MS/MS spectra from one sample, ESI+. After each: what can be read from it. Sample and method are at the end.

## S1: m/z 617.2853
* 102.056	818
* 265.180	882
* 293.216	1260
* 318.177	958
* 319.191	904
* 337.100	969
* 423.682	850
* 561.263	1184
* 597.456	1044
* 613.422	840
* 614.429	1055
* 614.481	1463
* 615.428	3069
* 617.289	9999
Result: Low-mass fragments fit 102.056 C4H8NO2+. No confident formula. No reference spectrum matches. Observed at 7.5 min.

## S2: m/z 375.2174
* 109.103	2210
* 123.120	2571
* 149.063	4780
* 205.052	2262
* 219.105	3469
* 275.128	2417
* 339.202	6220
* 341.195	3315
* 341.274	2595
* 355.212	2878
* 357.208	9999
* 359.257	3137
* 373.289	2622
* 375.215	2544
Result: Best ion formula, uncertain: C22H31O5+. Much of the strong signal is not assigned to this ion. Observed at 5.1 min.

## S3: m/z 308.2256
* 159.086	145
* 170.135	122
* 178.124	147 = C11H16NO+
* 179.133	391
* 192.142	161 = C12H18NO+
* 246.186	133 = C16H24NO+ (loss of C2H6O2)
* 262.221	475 = C17H28NO+ (loss of CH2O2)
* 272.201	190 = C18H26NO+ (loss of 2 H2O)
* 289.177	158
* 290.215	2313 = C18H28NO2+ (loss of H2O)
* 291.158	199
* 291.218	614
* 292.223	185
* 308.226	9999 = C18H30NO3+ (precursor)
Result: C18H30NO3+; most likely C18H29NO3 as [M+H]+. No structure assigned. (p = 0.72). Observed at 3.7 min.
Chance of each structure for C18H29NO3 [M+H]+: O=C(O)CC1(CN2CC3(CCCCC3)CC2=O)CCCCC1: 18%; not listed: 82%

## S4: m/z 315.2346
* 93.072	480 = C7H9+
* 105.036	423
* 107.089	369
* 109.102	341 = C8H13+
* 135.118	504 = C10H15+
* 149.062	3425 = C9H9O2+
* 181.127	452
* 193.125	2990 = C12H17O2+
* 207.140	494 = C13H19O2+
* 221.156	341 = C14H21O2+ (loss of C7H10)
* 233.156	367 = C15H21O2+ (loss of C6H10)
* 235.172	402 = C15H23O2+ (loss of C6H8)
* 259.172	1196 = C17H23O2+ (loss of C4H8)
* 315.234	9999 = C21H31O2+ (precursor)
Result: C21H31O2+; most likely C21H30O2 as [M+H]+. No structure assigned. (p = 0.75). Observed at 7.2 min.
Chance of each structure for C21H30O2 [M+H]+: delta9-Tetrahydrocannabinol, CCCCCc1cc(O)c2c(c1)OC(C)(C)C1CCC(C)=CC21: 8%; Cannabidiol, C=C(C)C1CCC(C)=CC1c1c(O)cc(CCCCC)cc1O: 5%; not listed: 87%

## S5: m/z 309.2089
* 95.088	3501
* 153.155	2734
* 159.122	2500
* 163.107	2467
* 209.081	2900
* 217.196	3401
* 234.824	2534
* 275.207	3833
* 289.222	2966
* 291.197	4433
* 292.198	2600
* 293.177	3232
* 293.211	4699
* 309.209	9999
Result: Best ion formula, uncertain: C18H29O4+. Much of the strong signal is not assigned to this ion. Observed at 4.7 min.

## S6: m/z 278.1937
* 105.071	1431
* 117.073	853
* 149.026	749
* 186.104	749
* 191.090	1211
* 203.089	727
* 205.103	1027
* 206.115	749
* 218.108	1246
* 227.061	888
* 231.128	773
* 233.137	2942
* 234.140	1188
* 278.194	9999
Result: Ion formula C20H24N+; adduct and structure open. Observed at 8.8 min.

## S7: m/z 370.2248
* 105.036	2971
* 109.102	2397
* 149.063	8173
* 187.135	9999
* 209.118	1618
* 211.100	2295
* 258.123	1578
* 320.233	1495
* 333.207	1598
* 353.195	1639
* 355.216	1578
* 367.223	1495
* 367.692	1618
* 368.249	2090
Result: Best ion formula, uncertain: C19H32NO6+. Much of the strong signal is not assigned to this ion. Observed at 4.9 min.

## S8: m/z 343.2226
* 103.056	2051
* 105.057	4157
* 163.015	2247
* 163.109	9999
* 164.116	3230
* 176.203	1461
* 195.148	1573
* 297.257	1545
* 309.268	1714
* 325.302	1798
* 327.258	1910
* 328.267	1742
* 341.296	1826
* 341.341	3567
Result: Low-mass fragments fit 103.056 C8H7+. No confident formula. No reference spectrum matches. Observed at 9.6 min.

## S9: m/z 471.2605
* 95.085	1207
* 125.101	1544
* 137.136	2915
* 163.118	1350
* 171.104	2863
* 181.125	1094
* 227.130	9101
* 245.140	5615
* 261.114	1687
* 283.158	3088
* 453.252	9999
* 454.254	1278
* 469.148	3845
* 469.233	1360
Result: Losses from the precursor: H2O to 453.252. Formula candidates: C26H33F2N4O2+ (73% of fragment height). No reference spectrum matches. Observed at 4.8 min.

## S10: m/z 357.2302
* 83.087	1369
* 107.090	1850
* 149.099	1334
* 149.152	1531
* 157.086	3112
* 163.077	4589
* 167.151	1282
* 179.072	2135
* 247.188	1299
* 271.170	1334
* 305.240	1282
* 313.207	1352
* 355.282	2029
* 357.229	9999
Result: Best ion formula, uncertain: C19H33O6+. The call may need more than this one scan. Observed at 5.3 min.

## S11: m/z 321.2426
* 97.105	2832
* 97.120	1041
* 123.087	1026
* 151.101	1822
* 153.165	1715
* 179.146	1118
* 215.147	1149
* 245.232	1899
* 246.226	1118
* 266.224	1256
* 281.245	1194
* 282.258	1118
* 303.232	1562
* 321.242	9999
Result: Losses from the precursor: H2O to 303.232. Low-mass fragments fit 153.165 C11H21+. No confident formula. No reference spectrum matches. Observed at 6.2 min.

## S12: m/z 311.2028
* 90.055	717
* 169.107	825
* 195.119	1614 = C15H15+
* 205.105	889
* 208.094	918
* 210.101	667
* 213.095	703 = C14H13O2+ (loss of C7H14)
* 223.113	3557 = C16H15O+ (loss of C5H12O)
* 226.101	717
* 237.130	660 = C17H17O+ (loss of C4H10O)
* 241.124	1671 = C16H17O2+ (loss of C5H10)
* 242.131	753
* 293.193	2324 = C21H25O+ (loss of H2O)
* 311.202	9999 = C21H27O2+ (precursor)
Result: Tentatively Cannabinol, CCCCCc1cc(O)c2c(c1)OC(C)(C)c1ccc(C)cc1-2 (C21H26O2, [M+H]+). Class: Benzopyrans. (p = 0.62). Observed at 7.0 min.
Chance of each structure for C21H26O2 [M+H]+: Cannabinol, CCCCCc1cc(O)c2c(c1)OC(C)(C)c1ccc(C)cc1-2: 62%; not listed: 38%

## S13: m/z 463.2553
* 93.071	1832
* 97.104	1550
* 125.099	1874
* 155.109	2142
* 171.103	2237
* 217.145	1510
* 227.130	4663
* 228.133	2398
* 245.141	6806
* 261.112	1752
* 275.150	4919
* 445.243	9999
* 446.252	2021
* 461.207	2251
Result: Losses from the precursor: H2O to 445.243. Low-mass fragments fit 125.099 C8H13O+, 93.071 C7H9+. Formula candidates: C21H36N4NaO6+ (84% of fragment height). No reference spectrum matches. Observed at 4.2 min.

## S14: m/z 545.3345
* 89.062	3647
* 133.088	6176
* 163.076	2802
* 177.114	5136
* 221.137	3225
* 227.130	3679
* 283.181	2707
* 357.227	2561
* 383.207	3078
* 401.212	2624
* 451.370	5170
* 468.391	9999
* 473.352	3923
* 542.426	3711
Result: No confident formula. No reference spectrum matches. Observed at 6.2 min.

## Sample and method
Sample origin: Homo sapiens
Mass spectrometer: maXis
Preparation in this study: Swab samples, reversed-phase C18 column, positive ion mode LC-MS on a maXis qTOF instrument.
Method: C18 column, positive mode, maXis
Material: swab, nose
Project: Surferbiome Morocco
